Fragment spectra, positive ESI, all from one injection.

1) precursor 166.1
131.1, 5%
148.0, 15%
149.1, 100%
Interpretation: Best ion formula, uncertain: C9H12NO2+. This scan alone may not settle the call. Observed at 852 s. Collision energy 35.

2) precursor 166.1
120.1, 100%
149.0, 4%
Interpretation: Composition C9H12NO2+; not identified further. This scan alone may not settle the call. Observed at 849 s. Collision energy 35.

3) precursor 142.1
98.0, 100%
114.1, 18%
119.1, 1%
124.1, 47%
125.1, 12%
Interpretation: Best ion formula, uncertain: C6H12N3O+. This scan alone may not settle the call. Observed at 833 s. Collision energy 35.

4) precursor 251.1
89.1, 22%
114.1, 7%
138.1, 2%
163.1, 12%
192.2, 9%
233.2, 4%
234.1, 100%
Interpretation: Best ion formula, uncertain: C13H19N2O3+. This scan alone may not settle the call. Observed at 835 s. Collision energy 35.

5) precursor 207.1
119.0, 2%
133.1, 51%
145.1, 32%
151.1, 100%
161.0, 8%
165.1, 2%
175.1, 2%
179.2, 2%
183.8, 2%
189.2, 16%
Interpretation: Best ion formula, uncertain: C11H15N2O2+. This ion alone may not settle the call. Observed at 844 s. Collision energy 35.

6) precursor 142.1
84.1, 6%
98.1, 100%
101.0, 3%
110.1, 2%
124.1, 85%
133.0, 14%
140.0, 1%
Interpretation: Best ion formula, uncertain: C6H12N3O+. This scan alone may not settle the call. Observed at 812 s. Collision energy 35.

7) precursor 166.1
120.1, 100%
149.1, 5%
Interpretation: Best ion formula, uncertain: C9H12NO2+. This scan alone may not settle the call. Observed at 846 s. Collision energy 35.

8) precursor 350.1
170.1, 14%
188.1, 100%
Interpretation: Likely formula C13H19NO8S ([M+H]+, ion C13H20NO8S+). This scan alone may not settle the call. (p = 0.79). Observed at 800 s. Collision energy 35.

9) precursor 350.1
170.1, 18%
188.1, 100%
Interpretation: Likely formula C13H19NO8S ([M+H]+, ion C13H20NO8S+). This scan alone may not settle the call. (p = 0.79). Observed at 801 s. Collision energy 35.

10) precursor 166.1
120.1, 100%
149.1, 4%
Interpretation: Best ion formula, uncertain: C9H12NO2+. This scan alone may not settle the call. Observed at 845 s. Collision energy 35.

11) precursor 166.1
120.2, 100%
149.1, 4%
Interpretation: Best ion formula, uncertain: C9H12NO2+. This scan alone may not settle the call. Observed at 851 s. Collision energy 35.

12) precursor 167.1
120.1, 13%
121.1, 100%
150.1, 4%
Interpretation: Best ion formula, uncertain: C9H12NO2+. The selected precursor is its M+1 isotope peak. Observed at 853 s. Collision energy 35.

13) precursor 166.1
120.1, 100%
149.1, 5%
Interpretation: Best ion formula, uncertain: C9H12NO2+. This scan alone may not settle the call. Observed at 847 s. Collision energy 35.

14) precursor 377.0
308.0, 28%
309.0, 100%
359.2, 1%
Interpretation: Reads as inorganic or metal-containing ion. This scan alone may not settle the call. (p = 0.78). Observed at 836 s. Collision energy 35.

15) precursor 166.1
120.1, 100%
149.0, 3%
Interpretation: Best ion formula, uncertain: C9H12NO2+. This scan alone may not settle the call. Observed at 854 s. Collision energy 35.

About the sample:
The study covers: Solanum lycopersicum, Solanum peruvianum, Solanum pennellii, Solanum galapagense
Instrument: LTQ-FT (Thermo Fisher Scientific)
Sample metadata: organism: Solanum pimpinellifolium; tissue: fruit; cultivar: LA1589
Study: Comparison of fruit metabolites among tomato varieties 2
